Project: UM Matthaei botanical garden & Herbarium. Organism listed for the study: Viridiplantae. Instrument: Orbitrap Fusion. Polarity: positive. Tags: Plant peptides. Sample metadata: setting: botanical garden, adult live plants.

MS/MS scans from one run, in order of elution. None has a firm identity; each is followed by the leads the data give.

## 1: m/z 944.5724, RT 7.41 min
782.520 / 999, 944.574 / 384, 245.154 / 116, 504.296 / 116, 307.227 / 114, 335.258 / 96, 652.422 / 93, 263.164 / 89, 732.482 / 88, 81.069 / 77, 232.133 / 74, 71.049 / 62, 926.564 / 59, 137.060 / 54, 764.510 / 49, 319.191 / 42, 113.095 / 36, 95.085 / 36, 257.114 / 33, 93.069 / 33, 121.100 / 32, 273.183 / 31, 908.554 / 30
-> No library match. No formula scored well. Mass differences fit C6H10O5 to 782.520. Small ions: 71.049 C4H7O+.

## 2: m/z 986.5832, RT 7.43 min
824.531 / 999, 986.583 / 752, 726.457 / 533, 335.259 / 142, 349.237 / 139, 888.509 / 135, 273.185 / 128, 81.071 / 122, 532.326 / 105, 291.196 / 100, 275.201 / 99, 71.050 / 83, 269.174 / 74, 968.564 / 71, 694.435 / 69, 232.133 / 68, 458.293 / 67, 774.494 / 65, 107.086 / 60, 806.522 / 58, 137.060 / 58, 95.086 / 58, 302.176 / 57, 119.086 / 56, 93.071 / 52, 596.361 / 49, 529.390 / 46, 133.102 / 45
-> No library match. No formula scored well. Mass differences fit C6H10O5 to 824.531. Small ions: 137.060 C8H9O2+, 119.086 C9H11+, 107.086 C8H11+.

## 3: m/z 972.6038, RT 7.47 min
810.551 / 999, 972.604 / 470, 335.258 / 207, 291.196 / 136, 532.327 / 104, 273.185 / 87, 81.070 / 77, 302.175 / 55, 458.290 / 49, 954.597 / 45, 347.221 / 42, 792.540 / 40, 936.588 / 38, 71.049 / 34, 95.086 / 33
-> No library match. No formula scored well. Mass differences fit C6H10O5 to 810.551. Small ions: 81.070 C6H9+.

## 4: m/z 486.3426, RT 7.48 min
329.159 / 999 C16H25O7+, 197.117 / 821 C11H17O3+, 103.039 / 572 C4H7O3+, 87.045 / 414 C4H7O2+, 265.143 / 314 C15H21O4+, 399.238 / 281 C21H35O7+ (loss of C5H13N), 283.154 / 246 C15H23O5+, 177.091 / 234 C11H13O2+, 165.091 / 217 C10H13O2+, 131.070 / 206 C6H11O3+, 180.102 / 190 C10H14NO2+, 209.117 / 161 C12H17O3+, 121.065 / 160 C8H9O+, 135.081 / 140 C9H11O+, 179.107 / 136 C11H15O2+, 71.086 / 130 C5H11+, 147.065 / 123 C6H11O4+, 89.060 / 104, 314.278 / 100, 235.169 / 99 C15H23O2+, 149.096 / 87 C10H13O+, 247.169 / 83 C16H23O2+, 227.128 / 79 C12H19O4+, 235.118 / 79 C10H19O6+, 221.117 / 58, 159.081 / 58 C11H11O+, 109.065 / 49 C7H9O+, 486.339 / 47 C26H48NO7+ precursor
-> C26H48NO7+; most likely C26H44O7 as [M+NH4]+. No structure assigned.

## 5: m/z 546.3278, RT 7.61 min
269.175 / 999 C15H25O4+, 149.133 / 149 C11H17+, 195.138 / 105 C12H19O2+, 159.117 / 98 C12H15+, 81.071 / 92 C6H9+, 177.127 / 85 C12H17O+, 275.201 / 78 C18H27O2+, 349.237 / 76 C21H33O4+, 67.055 / 56 C5H7+, 93.070 / 55 C7H9+, 119.086 / 55 C9H11+, 95.086 / 45 C7H11+, 133.101 / 43 C10H13+, 121.101 / 38, 107.086 / 37, 135.117 / 34, 99.081 / 33, 247.206 / 31
-> C27H48NO10+; most likely C27H44O10 as [M+NH4]+. No structure assigned.

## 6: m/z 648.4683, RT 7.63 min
133.086 / 999, 89.060 / 992, 235.169 / 409 C15H23O2+, 177.112 / 373, 71.086 / 340 C5H11+ from *C(C)(C)CC, 561.364 / 333 C29H53O10+ (loss of C5H13N), 305.248 / 233 C20H33O2+ from *CCOCCOc1ccc(C(C)(C)CC)cc1C(C)(C)CC, 165.091 / 222 C10H13O2+, 191.143 / 159 C13H19O+, 87.045 / 146 C4H7O2+, 121.065 / 142 C8H9O+, 279.195 / 125 C17H27O3+, 147.081 / 110 C10H11O+, 209.117 / 105 C12H17O3+, 217.159 / 99 C15H21O+, 648.473 / 85 C34H66NO10+ precursor, 131.070 / 83 C6H11O3+, 491.285 / 82 C24H43O10+, 221.139 / 65, 631.443 / 56 C34H63O10+ (loss of NH3), 163.112 / 48 C11H15O+, 135.081 / 45 C9H11O+, 167.107 / 40, 205.159 / 39, 175.096 / 36, 191.107 / 35, 149.096 / 34, 261.221 / 32
-> Likely CCC(C)(C)c1ccc(OCCOCCOCCOCCOCCOCCOCCOCCOCCO)c(C(C)(C)CC)c1 (C34H62O10, [M+NH4]+). Likely class: Benzene and substituted derivatives.
Possible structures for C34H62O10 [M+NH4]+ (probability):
0.70 CCC(C)(C)c1ccc(OCCOCCOCCOCCOCCOCCOCCOCCOCCO)c(C(C)(C)CC)c1
0.30 other

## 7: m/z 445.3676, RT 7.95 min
359.028 / 999, 427.357 / 706 C29H47O2+ (loss of H2O), 381.352 / 598 C28H45+ (loss of CH2O2 + H2O), 399.362 / 567 C28H47O+ (loss of CH2O2), 91.058 / 397, 409.347 / 308 C29H45O+ (loss of 2 H2O), 167.056 / 300, 445.371 / 232 C29H49O3+ precursor, 95.086 / 214 C7H11+, 81.071 / 165 C6H9+, 109.102 / 165 C8H13+, 73.048 / 162, 159.117 / 158 C12H15+, 71.086 / 144 C5H11+, 97.102 / 143 C7H13+, 69.070 / 135 C5H9+, 139.075 / 134 C8H11O2+, 83.086 / 130 C6H11+, 111.117 / 126 C8H15+, 57.071 / 124 C4H9+, 123.117 / 122 C9H15+, 145.101 / 106 C11H13+, 135.117 / 102 C10H15+, 85.102 / 99 C6H13+, 287.200 / 97 C19H27O2+, 149.045 / 94, 114.074 / 91, 165.091 / 91 C10H13O2+
-> The ion is C29H49O3+.

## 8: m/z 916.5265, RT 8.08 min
297.170 / 999 C16H25O5+, 335.258 / 682 C21H35O3+, 223.133 / 412 C13H19O3+, 557.384 / 391 C34H53O6+, 261.221 / 130 C18H29O+, 189.112 / 124 C9H17O4+, 81.070 / 119 C6H9+, 95.086 / 112 C7H11+, 159.117 / 100 C12H15+, 109.101 / 95 C8H13+, 489.358 / 92 C30H49O5+, 121.101 / 88 C9H13+, 229.143 / 79 C12H21O4+, 227.128 / 79 C12H19O4+, 67.055 / 79 C5H7+, 107.086 / 73 C8H11+, 125.096 / 72 C8H13O+, 93.070 / 72 C7H9+, 149.132 / 70 C11H17+, 85.029 / 66 C4H5O2+, 91.040 / 64 C3H7O3+, 135.117 / 61 C10H15+, 916.527 / 58 C46H78NO17+ precursor, 145.101 / 54 C11H13+, 133.101 / 53 C10H13+, 79.055 / 50 C6H7+, 145.050 / 50 C6H9O4+, 147.117 / 50 C11H15+
-> C46H78NO17+; most likely C46H74O17 as [M+NH4]+. No structure assigned.

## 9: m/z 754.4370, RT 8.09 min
477.285 / 999 C27H41O7+, 283.154 / 250 C15H23O5+, 184.074 / 141 C9H12O4+•, 275.200 / 136 C18H27O2+, 163.112 / 130 C11H15O+, 81.070 / 113 C6H9+, 149.132 / 106 C11H17+, 93.070 / 98 C7H9+, 349.236 / 85, 121.102 / 78 C9H13+, 135.117 / 73 C10H15+, 95.086 / 72 C7H11+, 133.101 / 71 C10H13+, 209.117 / 71 C12H17O3+, 145.101 / 68 C11H13+, 67.055 / 67 C5H7+, 107.086 / 66 C8H11+, 159.117 / 60 C12H15+, 195.138 / 59 C12H19O2+, 119.086 / 55 C9H11+, 147.117 / 49 C11H15+, 109.102 / 45 C8H13+, 91.055 / 44 C7H7+, 227.128 / 44 C12H19O4+, 123.081 / 43 C8H11O+, 557.352 / 43, 131.086 / 41 C10H11+, 181.123 / 40
-> Tentative composition C39H64NO13+.

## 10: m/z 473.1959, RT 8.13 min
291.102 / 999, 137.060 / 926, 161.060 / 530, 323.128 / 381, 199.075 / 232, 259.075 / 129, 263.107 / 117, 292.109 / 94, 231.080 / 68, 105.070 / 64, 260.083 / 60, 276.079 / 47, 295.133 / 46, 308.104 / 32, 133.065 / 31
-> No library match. Candidate ion formulas, none certain: C29H29O6+ 0.87. If C29H29O6+: peaks explained: 323.128 C20H19O4+, 295.133 C19H19O3+, 291.102 C19H15O3+, 263.107 C18H15O2+, 259.075 C18H11O2+, 231.080 C17H11O+, 199.075 C13H11O2+, 161.060 C10H9O2+, 137.060 C8H9O2+, 105.070 C8H9+.

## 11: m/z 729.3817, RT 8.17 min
729.382 / 999 C38H58NaO12+ precursor, 437.178 / 216 C20H30NaO9+, 533.273 / 118 C27H42NaO9+, 509.195 / 40, 632.314 / 28, 243.085 / 25 C9H16NaO6+, 523.221 / 13, 95.086 / 12 C7H11+, 119.086 / 11 C9H11+, 93.070 / 11 C7H9+, 81.070 / 10 C6H9+, 107.086 / 10 C8H11+, 219.099 / 10 C11H16NaO3+, 185.042 / 10 C6H10NaO5+, 69.071 / 10 C5H9+, 133.101 / 10 C10H13+, 91.040 / 9 C3H7O3+, 579.279 / 9, 109.101 / 8, 371.168 / 8, 67.055 / 8, 147.117 / 8, 105.070 / 7, 91.054 / 7, 161.096 / 7, 121.102 / 7, 603.314 / 7, 173.132 / 7
-> Tentative composition C38H58NaO12+.

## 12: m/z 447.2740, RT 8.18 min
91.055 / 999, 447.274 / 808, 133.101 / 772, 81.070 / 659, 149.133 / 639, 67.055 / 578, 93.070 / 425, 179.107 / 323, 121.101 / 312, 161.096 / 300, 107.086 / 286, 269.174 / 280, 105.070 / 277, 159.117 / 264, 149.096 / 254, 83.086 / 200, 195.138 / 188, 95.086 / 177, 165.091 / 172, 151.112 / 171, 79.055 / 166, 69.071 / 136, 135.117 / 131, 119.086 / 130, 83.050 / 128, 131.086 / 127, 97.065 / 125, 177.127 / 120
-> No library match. Candidate ion formulas, none certain: C26H39O6+ 0.85. If C26H39O6+: fragments: 269.174 C15H25O4+, 195.138 C12H19O2+, 179.107 C11H15O2+, 177.127 C12H17O+, 165.091 C10H13O2+, 161.096 C11H13O+, 159.117 C12H15+, 151.112 C10H15O+, 149.133 C11H17+, 149.096 C10H13O+, 135.117 C10H15+, 133.101 C10H13+, 131.086 C10H11+, 121.101 C9H13+, 119.086 C9H11+, 107.086 C8H11+, 105.070 C8H9+, 97.065 C6H9O+, 95.086 C7H11+, 93.070 C7H9+, 91.055 C7H7+, 83.086 C6H11+, 83.050 C5H7O+, 81.070 C6H9+, 79.055 C6H7+, 69.071 C5H9+, 67.055 C5H7+.

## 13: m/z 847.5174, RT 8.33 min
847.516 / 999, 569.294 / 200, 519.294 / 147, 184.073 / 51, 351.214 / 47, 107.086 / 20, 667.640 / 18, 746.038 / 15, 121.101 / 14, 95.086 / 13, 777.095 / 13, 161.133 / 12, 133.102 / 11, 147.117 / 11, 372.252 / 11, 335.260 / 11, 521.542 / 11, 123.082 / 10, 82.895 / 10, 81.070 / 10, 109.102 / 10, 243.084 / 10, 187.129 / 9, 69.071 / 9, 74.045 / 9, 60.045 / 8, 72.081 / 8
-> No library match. No formula scored well. Small ions: 161.133 C12H17+, 147.117 C11H15+, 133.102 C10H13+, 121.101 C9H13+, 107.086 C8H11+, 95.086 C7H11+, 81.070 C6H9+.

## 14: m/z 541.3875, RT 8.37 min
541.389 / 999 C34H53O5+ precursor, 93.070 / 515 C7H9+, 79.055 / 388 C6H7+, 147.117 / 375 C11H15+, 81.070 / 317 C6H9+, 107.086 / 292 C8H11+, 171.117 / 276 C13H15+, 67.055 / 271 C5H7+, 95.086 / 271 C7H11+, 207.138 / 252 C13H19O2+, 91.055 / 216 C7H7+, 121.101 / 215 C9H13+, 105.070 / 205 C8H9+, 161.133 / 183 C12H17+, 119.086 / 173 C9H11+, 133.101 / 158 C10H13+, 135.117 / 146 C10H15+, 145.101 / 139 C11H13+, 109.101 / 119 C8H13+, 189.127 / 99 C13H17O+, 129.070 / 88 C10H9+, 69.071 / 82 C5H9+, 95.050 / 78 C6H7O+, 83.086 / 77 C6H11+, 159.117 / 70 C12H15+, 143.085 / 63 C11H11+, 449.343 / 62 C31H45O2+ (loss of C3H8O3), 131.086 / 62 C10H11+
-> Tentative composition C34H53O5+.

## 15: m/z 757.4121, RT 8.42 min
757.413 / 999 C40H62NaO12+ precursor, 533.273 / 231 C27H42NaO9+, 465.210 / 161 C22H34NaO9+, 537.231 / 50 C25H38NaO11+, 660.347 / 31 C34H53NaO11+•, 184.074 / 29 C9H12O4+•, 243.084 / 29 C9H16NaO6+, 247.131 / 23 C13H20NaO3+, 371.169 / 16 C16H28NaO8+, 91.040 / 11 C3H7O3+, 81.070 / 11 C6H9+, 676.340 / 11, 119.086 / 10 C9H11+, 595.362 / 10 C34H52NaO7+, 97.029 / 10 C5H5O2+, 85.029 / 9 C4H5O2+, 593.294 / 9, 93.070 / 9, 647.339 / 8, 69.071 / 8, 607.311 / 8, 107.086 / 8, 436.208 / 8, 631.344 / 7, 633.325 / 7, 67.055 / 7, 105.070 / 7, 185.042 / 7
-> Tentative composition C40H62NaO12+.

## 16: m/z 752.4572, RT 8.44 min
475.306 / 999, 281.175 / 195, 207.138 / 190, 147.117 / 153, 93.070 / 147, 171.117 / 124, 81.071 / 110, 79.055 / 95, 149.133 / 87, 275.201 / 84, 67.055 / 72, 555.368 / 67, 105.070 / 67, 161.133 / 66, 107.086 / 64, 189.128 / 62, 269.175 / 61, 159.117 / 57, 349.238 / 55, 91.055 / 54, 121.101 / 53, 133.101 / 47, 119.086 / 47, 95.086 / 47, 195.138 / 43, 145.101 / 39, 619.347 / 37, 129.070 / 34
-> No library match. Candidate ion formulas, none certain: C40H66NO12+ 0.41. Small ions: 171.117 C13H15+, 161.133 C12H17+, 159.117 C12H15+, 149.133 C11H17+, 147.117 C11H15+, 121.101 C9H13+, 107.086 C8H11+, 105.070 C8H9+, 93.070 C7H9+, 91.055 C7H7+.

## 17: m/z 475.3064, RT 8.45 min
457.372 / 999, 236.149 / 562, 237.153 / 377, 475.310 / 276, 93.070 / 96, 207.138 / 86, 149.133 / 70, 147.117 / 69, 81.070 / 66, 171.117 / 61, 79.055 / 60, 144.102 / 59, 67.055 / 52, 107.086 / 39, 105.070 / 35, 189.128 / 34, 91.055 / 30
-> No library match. No formula scored well. Small ions: 171.117 C13H15+, 149.133 C11H17+, 147.117 C11H15+, 144.102 C7H14NO2+, 93.070 C7H9+, 81.070 C6H9+.
